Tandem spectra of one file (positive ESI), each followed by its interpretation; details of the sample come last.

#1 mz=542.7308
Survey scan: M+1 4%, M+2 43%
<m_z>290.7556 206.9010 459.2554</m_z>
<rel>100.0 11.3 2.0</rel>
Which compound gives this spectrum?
Likely inorganic or metal-containing ion. It comes off at 11.5 min. Collision energy 35.

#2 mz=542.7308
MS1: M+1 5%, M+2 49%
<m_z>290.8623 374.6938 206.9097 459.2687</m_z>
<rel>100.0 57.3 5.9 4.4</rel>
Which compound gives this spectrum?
Likely inorganic or metal-containing ion. It comes off at 11.4 min. Collision energy 35.

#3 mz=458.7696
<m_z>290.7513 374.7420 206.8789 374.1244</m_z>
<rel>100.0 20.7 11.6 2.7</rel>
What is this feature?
Likely inorganic or metal-containing ion. It comes off at 11.4 min. Collision energy 35.

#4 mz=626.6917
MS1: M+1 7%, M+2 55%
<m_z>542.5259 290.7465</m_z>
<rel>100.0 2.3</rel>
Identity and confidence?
Likely inorganic or metal-containing ion. This scan alone may not settle the call. It comes off at 11.4 min. Collision energy 35.

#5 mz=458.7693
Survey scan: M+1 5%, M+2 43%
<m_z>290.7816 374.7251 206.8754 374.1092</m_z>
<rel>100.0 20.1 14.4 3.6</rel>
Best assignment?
Likely inorganic or metal-containing ion. It comes off at 11.5 min. Collision energy 35.

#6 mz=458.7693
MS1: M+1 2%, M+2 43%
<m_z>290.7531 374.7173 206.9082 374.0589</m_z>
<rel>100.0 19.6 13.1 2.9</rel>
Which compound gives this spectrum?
Likely inorganic or metal-containing ion. It comes off at 11.5 min. Collision energy 35.

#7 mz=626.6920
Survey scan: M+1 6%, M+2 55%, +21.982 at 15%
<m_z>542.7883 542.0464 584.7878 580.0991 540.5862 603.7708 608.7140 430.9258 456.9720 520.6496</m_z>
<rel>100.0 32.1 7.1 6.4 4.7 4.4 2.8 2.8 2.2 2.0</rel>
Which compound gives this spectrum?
Likely inorganic or metal-containing ion. It comes off at 11.4 min. Collision energy 35.

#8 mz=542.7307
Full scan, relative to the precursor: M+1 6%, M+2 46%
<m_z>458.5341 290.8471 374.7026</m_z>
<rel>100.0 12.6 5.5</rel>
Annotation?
Likely inorganic or metal-containing ion. This scan alone may not settle the call. It comes off at 11.5 min. Collision energy 35.

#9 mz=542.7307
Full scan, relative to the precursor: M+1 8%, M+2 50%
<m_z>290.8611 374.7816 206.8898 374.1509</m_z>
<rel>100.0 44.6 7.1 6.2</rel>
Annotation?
Likely inorganic or metal-containing ion. It comes off at 11.4 min. Collision energy 35.

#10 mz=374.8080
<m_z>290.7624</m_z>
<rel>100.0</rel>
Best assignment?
Likely inorganic or metal-containing ion. This scan alone may not settle the call. It comes off at 11.4 min. Collision energy 35.

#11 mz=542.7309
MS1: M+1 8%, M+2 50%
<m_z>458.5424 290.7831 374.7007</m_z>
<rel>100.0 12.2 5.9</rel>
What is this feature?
Likely inorganic or metal-containing ion. This scan alone may not settle the call. It comes off at 11.5 min. Collision energy 35.

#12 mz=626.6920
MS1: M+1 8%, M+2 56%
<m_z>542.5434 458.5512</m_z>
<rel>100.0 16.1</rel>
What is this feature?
Likely inorganic or metal-containing ion. It comes off at 11.4 min. Collision energy 35.

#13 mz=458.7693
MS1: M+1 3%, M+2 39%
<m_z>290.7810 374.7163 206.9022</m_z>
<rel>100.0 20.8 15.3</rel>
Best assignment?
Likely inorganic or metal-containing ion. It comes off at 11.4 min. Collision energy 35.

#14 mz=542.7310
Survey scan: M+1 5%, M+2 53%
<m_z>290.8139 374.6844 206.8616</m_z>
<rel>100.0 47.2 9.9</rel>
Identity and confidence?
Likely inorganic or metal-containing ion. It comes off at 11.4 min. Collision energy 35.

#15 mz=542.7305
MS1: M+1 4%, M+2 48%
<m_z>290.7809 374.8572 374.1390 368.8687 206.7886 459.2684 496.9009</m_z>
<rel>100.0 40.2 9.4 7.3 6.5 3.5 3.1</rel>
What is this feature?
Likely inorganic or metal-containing ion. It comes off at 11.4 min. Collision energy 35.

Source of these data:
Listed for the study as a whole: Petroselinum crispum, blank sample
Acquired on: LTQ-FT (Thermo Fisher Scientific)
This injection: tissue: shoot; cultivar: Paramount; organism: Petroselinum crispum; treatment: cultivation shelf grown, 15N labeled
Study: LC-MS analysis of parsley
